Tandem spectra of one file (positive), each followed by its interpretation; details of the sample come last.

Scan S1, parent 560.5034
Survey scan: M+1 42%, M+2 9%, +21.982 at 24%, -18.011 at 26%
544.4995 / 11 | 543.4974 / 43 | 542.4905 / 106 [C36H64NO2+] | 525.4892 / 17 | 524.4808 / 36 | 281.2689 / 19 | 280.2650 / 125 [C18H34NO+] | 264.2643 / 30 | 263.2558 / 197 | 262.2536 / 1000 [C18H32N+] | 262.2203 / 14 | 251.2585 / 11 | 250.2568 / 39 | 250.2445 / 39 | 245.2250 / 14 | 135.1187 / 13 | 133.1024 / 31 | 122.0989 / 14 | 121.1053 / 13 | 119.0911 / 10 | 119.0845 / 18 | 109.1065 / 13
Annotation?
Tentatively the lipid Cer 36:4;O2 (C36H65NO3, [M+H]+). Eluted at 4.3 min. Energy setting: 20.

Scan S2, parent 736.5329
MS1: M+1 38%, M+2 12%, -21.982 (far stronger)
736.5305 / 1000 [C40H75NNaO9+ (precursor)] | 722.5500 / 22 | 641.4988 / 7 | 606.5565 / 6 | 603.4388 / 9 | 576.4942 / 7 | 575.4700 / 7 | 486.9502 / 6 | 482.3134 / 11 | 456.1662 / 11 | 295.2755 / 5 | 282.2783 / 5 [C18H36NO+] | 129.0142 / 6 [C3H6NaO4+] | 119.0853 / 9 [C9H11+]
Best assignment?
Tentative composition C40H75NNaO9+. This ion alone may not settle the call. Eluted at 3.9 min. Energy setting: 20.

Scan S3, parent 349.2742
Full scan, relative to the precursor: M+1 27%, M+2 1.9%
343.2021 / 84 | 331.2646 / 32 | 293.2301 / 91 | 293.2143 / 49 | 293.1977 / 58 | 275.2010 / 40 [C18H27O2+] | 255.1742 / 43 | 250.2213 / 66 | 248.2155 / 44 | 208.1698 / 29 | 194.1637 / 41 | 191.1448 / 27 | 185.0392 / 27 | 180.1587 / 44 | 180.1422 / 120 | 179.1447 / 1000 [C12H19O+] | 165.1305 / 26 | 163.1496 / 27 | 147.1194 / 28 | 142.1586 / 259 | 135.0805 / 33 | 133.1017 / 46 [C10H13+] | 124.0894 / 98 | 123.0836 / 755 | 109.1018 / 110 [C8H13+] | 109.0663 / 215 [C7H9O+] | 109.0338 / 26 | 107.0849 / 27
Annotation?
Tentative composition C22H37O3+. Eluted at 2.8 min. Energy setting: 20.
Structure candidates for C22H36O3 [M+H]+, most likely first: 0.10 CCCC=Cc1oc(CCCCCCCCCCC(=O)O)c(C)c1C; 0.10 12,15-Epoxy-13,14-dimethyleicosa-10,12,14-trienoic acid, CCCCCc1oc(C=CCCCCCCCCC(=O)O)c(C)c1C; 0.80 something else

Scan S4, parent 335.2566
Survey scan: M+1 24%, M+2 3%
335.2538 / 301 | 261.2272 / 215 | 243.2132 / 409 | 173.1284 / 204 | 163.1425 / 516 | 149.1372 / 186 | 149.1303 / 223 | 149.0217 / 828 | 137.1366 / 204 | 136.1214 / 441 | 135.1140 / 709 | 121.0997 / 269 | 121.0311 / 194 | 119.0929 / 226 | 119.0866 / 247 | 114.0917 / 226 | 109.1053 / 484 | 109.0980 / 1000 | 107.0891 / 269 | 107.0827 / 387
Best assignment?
Ion formula C21H35O3+; adduct and structure open. This ion alone may not settle the call. Some main peaks are unassigned, so the spectrum may be mixed. Eluted at 2.1 min. Energy setting: 20.

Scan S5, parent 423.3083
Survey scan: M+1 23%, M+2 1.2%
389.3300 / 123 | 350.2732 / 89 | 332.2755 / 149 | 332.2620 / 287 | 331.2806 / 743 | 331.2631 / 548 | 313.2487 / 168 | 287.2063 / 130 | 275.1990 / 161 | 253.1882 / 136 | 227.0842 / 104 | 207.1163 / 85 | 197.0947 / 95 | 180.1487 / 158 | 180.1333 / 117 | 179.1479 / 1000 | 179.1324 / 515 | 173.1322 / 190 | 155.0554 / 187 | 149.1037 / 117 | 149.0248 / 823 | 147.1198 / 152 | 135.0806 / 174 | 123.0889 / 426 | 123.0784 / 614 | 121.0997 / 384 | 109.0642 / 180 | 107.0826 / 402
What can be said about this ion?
Tentative composition C25H43O5+. This spectrum alone may not be enough to confirm it. Some main peaks are unassigned, so the spectrum may be mixed. Eluted at 2.4 min. Energy setting: 20.

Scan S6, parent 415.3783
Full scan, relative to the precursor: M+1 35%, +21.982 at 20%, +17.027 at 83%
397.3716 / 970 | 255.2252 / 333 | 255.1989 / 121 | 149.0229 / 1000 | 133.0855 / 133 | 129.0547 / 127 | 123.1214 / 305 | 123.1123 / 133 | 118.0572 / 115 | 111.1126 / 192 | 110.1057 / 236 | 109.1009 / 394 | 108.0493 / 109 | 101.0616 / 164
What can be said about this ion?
Tentative composition C25H51O4+. Eluted at 3.9 min. Energy setting: 20.

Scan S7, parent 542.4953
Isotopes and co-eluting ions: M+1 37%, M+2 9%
542.4876 / 46 [C36H64NO2+ (precursor)] | 525.4721 / 15 | 524.4773 / 18 | 281.2657 / 18 | 280.2628 / 92 [C18H34NO+] | 264.2751 / 18 | 264.2510 / 30 | 263.2651 / 83 | 263.2510 / 126 | 262.2538 / 1000 [C18H32N+] | 262.2199 / 20 | 262.2050 / 15 | 251.2624 / 23 | 250.2566 / 20 | 250.2433 / 25 | 245.2374 / 14 | 245.2208 / 15 | 175.1488 / 51 [C13H19+] | 171.1007 / 31 | 149.1305 / 11 | 122.0936 / 16 | 119.0840 / 26 | 109.1045 / 14 | 107.0868 / 14
Best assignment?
Tentative composition C36H64NO2+. This ion alone may not settle the call. Eluted at 4.3 min. Energy setting: 20.

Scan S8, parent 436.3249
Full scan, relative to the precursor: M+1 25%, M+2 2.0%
401.2702 / 99 | 386.2960 / 61 | 383.2805 / 453 [C22H39O5+] | 359.3321 / 84 | 338.9510 / 55 | 296.1477 / 55 | 241.2366 / 55 | 240.2433 / 55 | 240.2148 / 95 | 239.2305 / 110 | 221.2217 / 95 | 207.1350 / 84 | 149.9834 / 55 | 149.0290 / 55 | 145.0488 / 502 [C6H9O4+] | 139.1467 / 82 [C10H19+] | 137.1301 / 108 | 129.1427 / 82 | 128.0434 / 95 | 127.0460 / 737 | 127.0399 / 1000 [C6H7O3+] | 125.1293 / 114 | 123.1194 / 815 | 110.1049 / 99 | 109.1048 / 228 | 109.0364 / 117 | 109.0292 / 266 [C6H5O2+] | 102.0269 / 61
What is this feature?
Tentative composition C22H46NO7+. Eluted at 2.3 min. Energy setting: 20.
Structure candidates for C22H42O7 [M+NH4]+, most likely first: 0.14 CCCCCCCCCCCCCCCC(=O)OCC1OC(O)C(O)C(O)C1O; 0.12 CCCCCCCCCCCCCC(=O)OCC1OC(OCC)C(O)C(O)C1O; 0.08 CCCCCCCCCCCC(=O)OCC1OC(OCCCC)C(O)C(O)C1O; 0.06 CCCCCCCCOC1OC(COC(=O)CCCCCCC)C(O)C(O)C1O; 0.60 something else

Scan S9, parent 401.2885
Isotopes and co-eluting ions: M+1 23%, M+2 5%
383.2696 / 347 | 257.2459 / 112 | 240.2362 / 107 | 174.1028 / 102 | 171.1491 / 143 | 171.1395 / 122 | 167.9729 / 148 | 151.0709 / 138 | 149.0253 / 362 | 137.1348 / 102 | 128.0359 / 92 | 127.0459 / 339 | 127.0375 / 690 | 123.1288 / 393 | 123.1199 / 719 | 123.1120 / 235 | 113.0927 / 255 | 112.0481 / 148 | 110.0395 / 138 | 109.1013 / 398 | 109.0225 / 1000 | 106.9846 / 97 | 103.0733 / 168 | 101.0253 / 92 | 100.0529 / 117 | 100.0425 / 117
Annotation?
Fragments with one fitting formula: 171.1395 C10H19O2+, 109.1013 C8H13+. No confident formula. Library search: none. Eluted at 2.3 min. Energy setting: 20.

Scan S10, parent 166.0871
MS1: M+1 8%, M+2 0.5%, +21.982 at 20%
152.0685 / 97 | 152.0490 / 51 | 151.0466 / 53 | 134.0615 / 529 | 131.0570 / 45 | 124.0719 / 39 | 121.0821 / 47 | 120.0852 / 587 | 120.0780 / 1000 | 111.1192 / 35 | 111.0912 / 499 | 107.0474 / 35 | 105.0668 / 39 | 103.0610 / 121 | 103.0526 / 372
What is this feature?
Tentative composition C9H12NO2+. Eluted at 0.3 min. Energy setting: 20.

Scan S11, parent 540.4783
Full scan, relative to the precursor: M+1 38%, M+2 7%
540.4747 / 101 [C36H62NO2+ (precursor)] | 522.4627 / 37 | 280.2638 / 202 [C18H34NO+] | 280.2353 / 46 | 279.9102 / 21 | 263.2686 / 69 | 263.2558 / 98 | 263.2467 / 48 | 262.2540 / 1000 [C18H32N+] | 262.2182 / 35 | 261.2177 / 10 | 251.3052 / 19 | 251.2591 / 119 | 250.2562 / 47 | 173.1292 / 10 | 147.1156 / 23 | 135.1210 / 11 | 133.1053 / 12 | 123.1155 / 16 | 122.0937 / 19 | 121.1029 / 25 | 119.0937 / 13 | 119.0839 / 18 | 108.0821 / 25 | 107.0865 / 21 | 105.0692 / 31
Which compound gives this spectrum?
Probably Cer 36:5;O2, C36H63NO3, as [M+H-H2O]+. This ion alone may not settle the call. Eluted at 4.0 min. Energy setting: 20.

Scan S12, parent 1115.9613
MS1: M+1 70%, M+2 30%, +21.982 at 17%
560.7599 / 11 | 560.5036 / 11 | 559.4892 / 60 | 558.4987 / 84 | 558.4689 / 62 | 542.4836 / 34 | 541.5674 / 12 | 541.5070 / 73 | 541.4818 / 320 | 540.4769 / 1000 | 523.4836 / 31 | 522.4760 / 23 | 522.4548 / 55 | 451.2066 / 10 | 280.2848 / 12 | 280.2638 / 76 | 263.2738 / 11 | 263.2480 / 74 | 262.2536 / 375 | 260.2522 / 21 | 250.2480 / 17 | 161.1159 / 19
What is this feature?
Ion formula C72H127N2O6+; adduct and structure open. This ion alone may not settle the call. Some main peaks are unassigned, so the spectrum may be mixed. Eluted at 4.0 min. Energy setting: 20.

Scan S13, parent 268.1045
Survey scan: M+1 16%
227.1974 / 63 | 137.0654 / 95 | 136.1389 / 10 | 136.0622 / 1000 [C5H6N5+ protonated adenine] | 135.9548 / 34 | 135.0820 / 13 | 119.0379 / 61 | 109.0479 / 10
Annotation?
Likely Adenosine, Nc1ncnc2c1ncn2C1OC(CO)C(O)C1O (C10H13N5O4, [M+H]+). Likely class: Purine nucleosides. Eluted at 0.3 min. Energy setting: 20.
Structure candidates for C10H13N5O4 [M+H]+, most likely first: 0.90 Adenosine, Nc1ncnc2c1ncn2C1OC(CO)C(O)C1O; 0.10 something else

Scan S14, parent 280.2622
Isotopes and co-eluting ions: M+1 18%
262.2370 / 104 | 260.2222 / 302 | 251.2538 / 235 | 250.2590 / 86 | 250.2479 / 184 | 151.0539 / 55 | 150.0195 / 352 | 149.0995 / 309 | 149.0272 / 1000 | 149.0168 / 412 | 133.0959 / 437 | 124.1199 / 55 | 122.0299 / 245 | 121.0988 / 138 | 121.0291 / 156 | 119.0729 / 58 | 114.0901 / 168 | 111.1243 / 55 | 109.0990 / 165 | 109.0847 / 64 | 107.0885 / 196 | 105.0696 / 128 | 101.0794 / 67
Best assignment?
Tentative composition C18H34NO+. This ion alone may not settle the call. Some main peaks are unassigned, so the spectrum may be mixed. Eluted at 1.4 min. Energy setting: 20.

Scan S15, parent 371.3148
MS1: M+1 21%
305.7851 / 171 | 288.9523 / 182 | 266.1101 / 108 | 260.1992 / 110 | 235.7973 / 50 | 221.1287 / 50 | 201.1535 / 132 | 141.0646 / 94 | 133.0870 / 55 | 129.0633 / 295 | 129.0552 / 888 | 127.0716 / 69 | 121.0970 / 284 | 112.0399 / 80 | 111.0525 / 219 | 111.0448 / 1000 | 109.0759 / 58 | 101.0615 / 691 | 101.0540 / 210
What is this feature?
Tentative composition C22H43O4+. Some main peaks are unassigned, so the spectrum may be mixed. Eluted at 3.3 min. Energy setting: 20.

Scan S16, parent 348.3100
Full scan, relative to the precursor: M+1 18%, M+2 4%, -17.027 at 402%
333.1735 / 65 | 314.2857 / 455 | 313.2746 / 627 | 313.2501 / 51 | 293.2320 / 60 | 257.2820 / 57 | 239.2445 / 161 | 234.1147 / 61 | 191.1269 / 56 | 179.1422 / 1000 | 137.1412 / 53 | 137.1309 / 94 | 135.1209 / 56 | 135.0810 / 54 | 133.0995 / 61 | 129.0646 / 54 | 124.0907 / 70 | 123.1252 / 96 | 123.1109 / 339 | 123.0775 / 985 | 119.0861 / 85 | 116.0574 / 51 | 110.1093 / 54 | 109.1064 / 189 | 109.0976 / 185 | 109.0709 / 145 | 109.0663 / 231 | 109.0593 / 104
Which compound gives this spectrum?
Tentative composition C19H42NO4+. This ion alone may not settle the call. Some main peaks are unassigned, so the spectrum may be mixed. Eluted at 2.6 min. Energy setting: 20.

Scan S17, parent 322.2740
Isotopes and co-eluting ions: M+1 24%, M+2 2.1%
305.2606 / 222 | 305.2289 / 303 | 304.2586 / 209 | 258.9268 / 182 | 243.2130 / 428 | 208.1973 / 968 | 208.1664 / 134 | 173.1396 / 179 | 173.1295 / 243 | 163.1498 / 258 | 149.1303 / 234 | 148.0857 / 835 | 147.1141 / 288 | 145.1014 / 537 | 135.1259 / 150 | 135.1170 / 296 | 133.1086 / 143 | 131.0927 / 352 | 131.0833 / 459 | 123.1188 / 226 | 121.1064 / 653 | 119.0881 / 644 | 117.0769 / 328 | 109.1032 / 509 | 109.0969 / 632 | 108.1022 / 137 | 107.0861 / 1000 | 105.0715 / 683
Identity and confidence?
Tentative composition C20H36NO2+. Some main peaks are unassigned, so the spectrum may be mixed. Eluted at 1.8 min. Energy setting: 20.

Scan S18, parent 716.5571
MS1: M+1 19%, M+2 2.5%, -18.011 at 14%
698.5488 / 60 | 697.5378 / 233 | 696.5403 / 91 | 536.4957 / 60 | 535.4879 / 211 [C38H63O+] | 534.4957 / 72 | 534.4702 / 63 [C30H64NO6+] | 519.4985 / 40 | 519.4756 / 24 | 518.4849 / 90 | 517.4785 / 219 [C31H65O5+] | 516.4754 / 143 | 516.4401 / 25 | 281.2679 / 53 | 280.2713 / 39 | 280.2589 / 45 | 273.2595 / 23 | 272.2586 / 47 [C16H34NO2+] | 264.2602 / 29 | 263.2565 / 508 | 262.2530 / 1000 [C18H32N+] | 251.2571 / 41 | 250.2532 / 67 [C17H32N+] | 246.2211 / 22 | 245.2250 / 43 [C18H29+] | 234.2273 / 20 | 233.2283 / 35 | 121.1032 / 25
Which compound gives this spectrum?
Ion C40H78NO9+, likely [M+H]+ of C40H77NO9; structure open. Eluted at 3.9 min. Energy setting: 20.

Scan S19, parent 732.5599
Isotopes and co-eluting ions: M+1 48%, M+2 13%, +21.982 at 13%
572.5211 / 41 | 571.5194 / 251 | 571.4998 / 117 | 570.5076 / 866 [C34H68NO5+] | 554.4988 / 120 | 553.4900 / 443 | 552.4959 / 1000 [C34H66NO4+] | 552.4154 / 38 | 535.4913 / 96 [C38H63O+] | 534.4996 / 146 [C38H64N+] | 534.4704 / 77 [C30H64NO6+] | 314.2684 / 36 | 308.2776 / 271 | 306.2954 / 167 | 299.2734 / 42 | 298.2860 / 44 | 298.2682 / 92 | 280.2737 / 64 | 280.2621 / 243 [C18H34NO+] | 263.2402 / 254 | 262.2704 / 62 | 262.2517 / 316 [C18H32N+] | 257.2454 / 44 [C16H33O2+] | 251.2524 / 36 | 250.2560 / 60 | 245.2295 / 38 | 119.0832 / 106 | 105.0752 / 47
Which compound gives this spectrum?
Ion C40H78NO10+, likely [M+H]+ of C40H77NO10; structure open. Likely class: Sphingolipids. Eluted at 3.8 min. Energy setting: 20.

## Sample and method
Listed for the study as a whole: Oryza sativa, blank sample, Lactuca sativa var. capitata, Allium cepa
MS platform: Waters Xevo G2 Q-Tof
Run details: organism: Cucurbita pepo var. melopepo; tissue: fruit storage parenchyma(fruit flesh)
Project: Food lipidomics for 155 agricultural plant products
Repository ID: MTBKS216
